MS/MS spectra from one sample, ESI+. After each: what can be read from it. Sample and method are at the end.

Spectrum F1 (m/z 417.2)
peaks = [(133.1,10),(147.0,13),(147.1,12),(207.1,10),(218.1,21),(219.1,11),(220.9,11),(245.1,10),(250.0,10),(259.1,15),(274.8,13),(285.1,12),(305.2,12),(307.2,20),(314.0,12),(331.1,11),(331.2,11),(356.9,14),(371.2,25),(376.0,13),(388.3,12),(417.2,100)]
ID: Best ion formula, uncertain: C22H34NaO6+. A better scan would help confirm this. RT = 328 s

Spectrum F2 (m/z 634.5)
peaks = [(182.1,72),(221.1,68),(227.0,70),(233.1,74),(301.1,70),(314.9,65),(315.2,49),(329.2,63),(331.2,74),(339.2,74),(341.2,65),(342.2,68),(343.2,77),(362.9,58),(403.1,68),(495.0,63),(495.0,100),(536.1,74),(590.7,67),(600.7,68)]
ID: Best ion formula, uncertain: C33H64NO10+. A better scan would help confirm this. RT = 395 s

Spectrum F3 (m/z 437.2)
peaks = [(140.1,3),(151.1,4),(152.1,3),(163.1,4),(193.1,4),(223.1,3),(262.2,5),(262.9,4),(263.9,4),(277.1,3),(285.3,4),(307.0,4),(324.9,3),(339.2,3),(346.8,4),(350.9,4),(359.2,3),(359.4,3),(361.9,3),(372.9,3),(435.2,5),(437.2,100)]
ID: Best ion formula, uncertain: C24H30NaO6+. Another ion of the same compound would help confirm this. RT = 238 s

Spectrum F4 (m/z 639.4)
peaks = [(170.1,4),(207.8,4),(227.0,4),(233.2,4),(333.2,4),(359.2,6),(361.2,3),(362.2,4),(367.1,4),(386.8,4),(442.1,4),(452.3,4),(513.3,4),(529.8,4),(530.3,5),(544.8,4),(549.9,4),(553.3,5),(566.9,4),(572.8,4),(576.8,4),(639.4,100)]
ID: Best ion formula, uncertain: C33H60NaO10+. Another ion of the same compound would help confirm this. RT = 391 s

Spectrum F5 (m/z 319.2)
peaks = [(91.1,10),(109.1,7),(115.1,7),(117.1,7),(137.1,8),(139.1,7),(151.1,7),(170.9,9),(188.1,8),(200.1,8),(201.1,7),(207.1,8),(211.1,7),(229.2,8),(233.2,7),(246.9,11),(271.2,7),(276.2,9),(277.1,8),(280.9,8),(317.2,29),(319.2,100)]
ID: Best ion formula, uncertain: C18H32NaO3+. Another ion of the same compound would help confirm this. RT = 407 s

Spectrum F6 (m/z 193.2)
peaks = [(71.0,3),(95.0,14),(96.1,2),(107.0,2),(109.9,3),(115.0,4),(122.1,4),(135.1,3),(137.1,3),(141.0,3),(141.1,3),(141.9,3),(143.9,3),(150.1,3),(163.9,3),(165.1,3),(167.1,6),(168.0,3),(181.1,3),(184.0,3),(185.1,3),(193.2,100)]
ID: Best ion formula, uncertain: C13H21O+. RT = 381 s

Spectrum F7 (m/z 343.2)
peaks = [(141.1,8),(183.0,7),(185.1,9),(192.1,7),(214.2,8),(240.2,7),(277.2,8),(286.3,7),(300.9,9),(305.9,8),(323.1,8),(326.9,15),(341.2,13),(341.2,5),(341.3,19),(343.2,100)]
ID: Best ion formula, uncertain: C20H32NaO3+. Another ion of the same compound would help confirm this. RT = 413 s

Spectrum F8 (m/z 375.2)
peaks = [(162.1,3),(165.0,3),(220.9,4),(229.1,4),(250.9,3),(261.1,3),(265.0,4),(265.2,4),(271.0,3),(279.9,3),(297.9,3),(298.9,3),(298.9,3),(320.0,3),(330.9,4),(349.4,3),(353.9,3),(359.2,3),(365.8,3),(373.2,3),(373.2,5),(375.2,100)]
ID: Best ion formula, uncertain: C20H32NaO5+. A better scan would help confirm this. RT = 322 s

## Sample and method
Organism or sample type: Cyanobacteria
Acquired on: maXis
Preparation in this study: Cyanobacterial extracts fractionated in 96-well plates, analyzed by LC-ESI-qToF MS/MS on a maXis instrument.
Run details: method: LC-ESI-qToF MS/MS, maXis
Study: Cyanobacteria
